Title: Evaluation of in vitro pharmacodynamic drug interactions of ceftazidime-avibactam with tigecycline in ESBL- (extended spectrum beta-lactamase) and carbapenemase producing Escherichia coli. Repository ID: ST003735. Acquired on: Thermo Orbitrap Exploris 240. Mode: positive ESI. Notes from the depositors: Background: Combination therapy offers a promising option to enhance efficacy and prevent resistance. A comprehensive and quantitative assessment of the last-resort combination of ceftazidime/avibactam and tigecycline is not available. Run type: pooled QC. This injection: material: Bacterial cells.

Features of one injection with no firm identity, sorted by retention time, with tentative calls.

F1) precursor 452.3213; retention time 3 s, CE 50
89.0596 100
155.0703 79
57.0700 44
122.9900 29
[M+NH4]+ of C22H42O8; a weak lead is Bis[2-(2-butoxyethoxy)ethyl] hexandioate, CCCCOCCOCCOC(=O)CCCCC(=O)OCCOCCOCCCC or something close to it. Confidence 0.59.
Ranked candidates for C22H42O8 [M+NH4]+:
30% Bis[2-(2-butoxyethoxy)ethyl] hexandioate, CCCCOCCOCCOC(=O)CCCCC(=O)OCCOCCOCCCC
70% something else

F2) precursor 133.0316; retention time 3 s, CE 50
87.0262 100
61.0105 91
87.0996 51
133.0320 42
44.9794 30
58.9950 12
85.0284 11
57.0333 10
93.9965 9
Fragment formulas: 87.0262 C4H7S+, 61.0105 C2H5S+, 44.9794 CHS+. Ion C5H9O2S+, likely [M+H]+ of C5H8O2S; structure open. Confidence 0.72.
Ranked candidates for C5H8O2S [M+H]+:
19% 3-methylsulfanyloxolan-2-one, CSC1CCOC1=O
81% something else

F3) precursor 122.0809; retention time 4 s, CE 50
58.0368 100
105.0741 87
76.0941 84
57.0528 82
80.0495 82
Best ion formula, uncertain: C4H12NO3+. Much of the strong signal is not assigned to this ion.

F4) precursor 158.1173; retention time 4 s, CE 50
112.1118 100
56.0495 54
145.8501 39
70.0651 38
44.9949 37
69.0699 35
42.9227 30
Ion C8H16NO2+, likely [M+H]+ of C8H15NO2; structure open. Likely class: Carboxylic acids and derivatives. Confidence 0.81.
Ranked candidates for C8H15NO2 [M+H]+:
14% 2-(ethenylamino)-4-methylpentanoic acid, C=CNC(CC(C)C)C(=O)O
9% 2-methyl-4-(2-methylpropyl)-1,3-oxazolidin-5-one, CC(C)CC1NC(C)OC1=O
6% 2-(pentylideneamino)propanoic acid, CCCCC=NC(C)C(=O)O
5% C=CNC(C(=O)O)C(C)CC (in silico)
66% something else

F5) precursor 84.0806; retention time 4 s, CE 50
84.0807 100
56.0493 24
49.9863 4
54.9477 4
Ion C5H10N+, likely [M+H]+ of C5H9N; structure open. Confidence 0.84.
Ranked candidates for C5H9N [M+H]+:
14% 2-Methylbutyronitrile, CCC(C)C#N
86% something else

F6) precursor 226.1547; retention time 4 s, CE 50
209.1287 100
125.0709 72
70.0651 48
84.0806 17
Ion C11H20N3O2+, likely [M+H]+ of C11H19N3O2; structure open. Likely class: Carboxylic acids and derivatives. Confidence 0.82.
Ranked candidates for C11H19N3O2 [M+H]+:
30% NCCCCC1NC(=O)C2CCCN2C1=O
70% something else

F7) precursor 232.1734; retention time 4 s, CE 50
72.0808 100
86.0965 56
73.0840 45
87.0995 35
[M+H]+ of C11H22N2O3; a weak lead is ValylIsoleucine, CCC(C)C(NC(=O)C(N)C(C)C)C(=O)O or something close to it. Likely class: Carboxylic acids and derivatives. The selected precursor is its M+1 isotope peak. Confidence 0.51.

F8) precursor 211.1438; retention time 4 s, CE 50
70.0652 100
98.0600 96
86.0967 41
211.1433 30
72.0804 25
Ion C11H19N2O2+, likely [M+H]+ of C11H18N2O2; structure open. Likely class: Carboxylic acids and derivatives. Confidence 0.86.
Ranked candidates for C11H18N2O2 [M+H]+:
34% Cyclo(proline-leucine), CC(C)CC1NC(=O)C2CCCN2C1=O
66% something else

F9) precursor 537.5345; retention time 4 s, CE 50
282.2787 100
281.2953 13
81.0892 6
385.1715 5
[M+H]+ of C34H68N2O2; a weak lead is N-[2-(hexadecanoylamino)ethyl]hexadecanamide, CCCCCCCCCCCCCCCC(=O)NCCNC(=O)CCCCCCCCCCCCCCC or something close to it. Likely class: Fatty Acyls. Confidence 0.56.
Ranked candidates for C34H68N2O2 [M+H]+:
56% N-[2-(hexadecanoylamino)ethyl]hexadecanamide, CCCCCCCCCCCCCCCC(=O)NCCNC(=O)CCCCCCCCCCCCCCC
8% 2-hexyl-N-[2-(2-hexyldecanoylamino)ethyl]decanamide, CCCCCCCCC(CCCCCC)C(=O)NCCNC(=O)C(CCCCCC)CCCCCCCC
36% something else

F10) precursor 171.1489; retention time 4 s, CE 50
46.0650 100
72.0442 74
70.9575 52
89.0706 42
Main product ions: 89.0706 C3H9N2O+, 72.0442 C3H6NO+, 46.0650 C2H8N+. Ion C9H19N2O+, likely [M+H]+ of C9H18N2O; structure open. Likely class: Organic carbonic acids and derivatives. Confidence 0.80.
Ranked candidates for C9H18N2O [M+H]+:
15% 3-Cyclohexyl-1,1-dimethylurea, CN(C)C(=O)NC1CCCCC1
85% something else

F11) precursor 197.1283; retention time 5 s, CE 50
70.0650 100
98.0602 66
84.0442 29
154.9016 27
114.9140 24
Ion C10H17N2O2+, likely [M+H]+ of C10H16N2O2; structure open. Confidence 0.72.

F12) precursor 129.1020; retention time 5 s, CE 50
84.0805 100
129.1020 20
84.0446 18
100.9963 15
Peaks explained: 84.0805 C5H10N+, 84.0446 C4H6NO+. Ion C6H13N2O+, likely [M+H]+ of C6H12N2O; structure open. Likely class: Carboxylic acids and derivatives. Confidence 0.86.
Ranked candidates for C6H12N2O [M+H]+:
18% NC1CCCCNC1=O
82% something else

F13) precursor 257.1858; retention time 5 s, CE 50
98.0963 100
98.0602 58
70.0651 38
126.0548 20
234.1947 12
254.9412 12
Fragments: 98.0963 C6H12N+, 98.0602 C5H8NO+, 70.0651 C4H8N+. Best ion formula, uncertain: C13H25N2O3+. Confidence 0.83. The spectrum may be mixed.

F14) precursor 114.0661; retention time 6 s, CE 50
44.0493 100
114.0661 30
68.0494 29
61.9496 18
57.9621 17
Ion C4H8N3O+, likely [M+H]+ of C4H7N3O; structure open. Confidence 0.86. The spectrum may be mixed.
Ranked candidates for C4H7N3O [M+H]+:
34% Creatinine, CN1CC(=O)NC1=N
66% something else

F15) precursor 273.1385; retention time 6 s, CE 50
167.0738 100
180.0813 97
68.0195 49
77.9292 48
Ion formula C19H17N2+; adduct and structure open. A better scan would help confirm this.

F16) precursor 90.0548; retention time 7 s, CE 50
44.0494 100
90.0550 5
Ion C3H8NO2+, likely [M+H]+ of C3H7NO2; structure open. Confidence 0.76.
Ranked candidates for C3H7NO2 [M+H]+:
34% Alanine, CC(N)C(=O)O
4% Sarcosine, CNCC(=O)O
3% beta-Alanine, NCCC(=O)O
59% something else

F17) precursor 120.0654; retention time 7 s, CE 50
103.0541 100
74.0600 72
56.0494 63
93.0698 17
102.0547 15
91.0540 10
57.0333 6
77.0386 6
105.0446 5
Ion formula C4H10NO3+; adduct and structure open. Likely class: Carboxylic acids and derivatives. Confidence 1.00.

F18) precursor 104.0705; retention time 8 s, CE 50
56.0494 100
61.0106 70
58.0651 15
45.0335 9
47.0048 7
Fragments: 58.0651 C3H8N+, 56.0494 C3H6N+, 45.0335 C2H5O+. Ion C4H10NO2+, likely [M+H]+ of C4H9NO2; structure open. Confidence 0.85.
Ranked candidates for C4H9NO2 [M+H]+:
11% (3-aminooxetan-3-yl)methanol, NC1(CO)COC1
89% something else

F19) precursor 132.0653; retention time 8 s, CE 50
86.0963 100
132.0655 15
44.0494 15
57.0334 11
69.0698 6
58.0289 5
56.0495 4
Main product ions: 58.0289 C2H4NO+, 57.0334 C3H5O+, 56.0495 C3H6N+, 44.0494 C2H6N+. Ion formula C5H10NO3+; adduct and structure open. Much of the strong signal is not assigned to this ion. The spectrum may be mixed.

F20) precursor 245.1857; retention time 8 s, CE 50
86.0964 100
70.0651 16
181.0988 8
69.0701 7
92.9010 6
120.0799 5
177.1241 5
[M+H]+ of C12H24N2O3; a weak lead is H-Leu-Ile-OH, CCC(C)C(NC(=O)C(N)CC(C)C)C(=O)O or something close to it. Likely class: Carboxylic acids and derivatives. Confidence 0.57.

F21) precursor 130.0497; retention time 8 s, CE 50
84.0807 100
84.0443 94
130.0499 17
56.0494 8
Peaks explained: 84.0443 C4H6NO+, 56.0494 C3H6N+. Ion formula C5H8NO3+; adduct and structure open.

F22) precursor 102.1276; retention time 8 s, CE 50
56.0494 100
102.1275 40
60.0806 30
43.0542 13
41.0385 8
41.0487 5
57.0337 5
Ion formula C6H16N+; adduct and structure open.

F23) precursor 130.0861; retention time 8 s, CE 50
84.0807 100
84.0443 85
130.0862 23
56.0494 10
Peaks explained: 84.0807 C5H10N+, 84.0443 C4H6NO+, 56.0494 C3H6N+. Tentatively Pipecolic acid, O=C(O)C1CCCCN1 (C6H11NO2, [M+H]+). Likely class: Carboxylic acids and derivatives. Confidence 0.70. The spectrum may be mixed.
Ranked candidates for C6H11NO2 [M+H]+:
70% Pipecolic acid, O=C(O)C1CCCCN1
30% something else

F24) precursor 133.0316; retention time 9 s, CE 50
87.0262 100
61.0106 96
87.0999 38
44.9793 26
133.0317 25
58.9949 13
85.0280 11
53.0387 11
Ion C5H9O2S+, likely [M+H]+ of C5H8O2S; structure open. Confidence 0.73.
Ranked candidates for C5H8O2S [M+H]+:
19% 3-methylsulfanyloxolan-2-one, CSC1CCOC1=O
81% something else

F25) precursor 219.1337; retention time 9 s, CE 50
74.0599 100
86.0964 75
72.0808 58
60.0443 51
Fragment formulas: 86.0964 C5H12N+, 74.0599 C3H8NO+, 72.0808 C4H10N+, 60.0443 C2H6NO+. Ion C9H19N2O4+, likely [M+H]+ of C9H18N2O4; structure open. Likely class: Carboxylic acids and derivatives. Confidence 0.80.

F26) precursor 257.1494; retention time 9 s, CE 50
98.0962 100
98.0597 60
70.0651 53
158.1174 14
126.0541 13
Main product ions: 98.0962 C6H12N+, 98.0597 C5H8NO+, 70.0651 C4H8N+. Ion C12H21N2O4+, likely [M+H]+ of C12H20N2O4; structure open. Likely class: Carboxylic acids and derivatives. Confidence 0.75.
Ranked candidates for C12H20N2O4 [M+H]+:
10% CCC(C)C(NC(=O)CN1CCCC1=O)C(=O)O
6% CC(C)CC(NC(=O)C1CCCN1C=O)C(=O)O (in silico)
5% CCC(C)C(NC(=O)C1CCCN1C=O)C(=O)O (in silico)
3% CC(C)CC(NC(=O)CN1CCCC1=O)C(=O)O
76% something else

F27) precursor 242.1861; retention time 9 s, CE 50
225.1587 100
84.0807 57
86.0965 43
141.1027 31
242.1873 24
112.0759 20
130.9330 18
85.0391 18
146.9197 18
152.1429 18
Ion C12H24N3O2+, likely [M+H]+ of C12H23N3O2; structure open. Confidence 0.76.

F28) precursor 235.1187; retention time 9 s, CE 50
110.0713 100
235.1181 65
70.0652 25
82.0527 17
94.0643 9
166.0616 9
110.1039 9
Likely Cyclo(his-pro), O=C1C(Cc2cnc[nH]2)N=C(O)C2CCCN12 (C11H14N4O2, [M+H]+). Likely class: Carboxylic acids and derivatives. Confidence 0.84.
Ranked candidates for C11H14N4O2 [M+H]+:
84% Cyclo(his-pro), O=C1C(Cc2cnc[nH]2)N=C(O)C2CCCN12
16% something else

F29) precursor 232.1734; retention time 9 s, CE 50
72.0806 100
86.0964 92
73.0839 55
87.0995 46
[M+H]+ of C11H22N2O3; a weak lead is ValylIsoleucine, CCC(C)C(NC(=O)C(N)C(C)C)C(=O)O or something close to it. Likely class: Carboxylic acids and derivatives. The selected precursor is its M+1 isotope peak. Confidence 0.51.
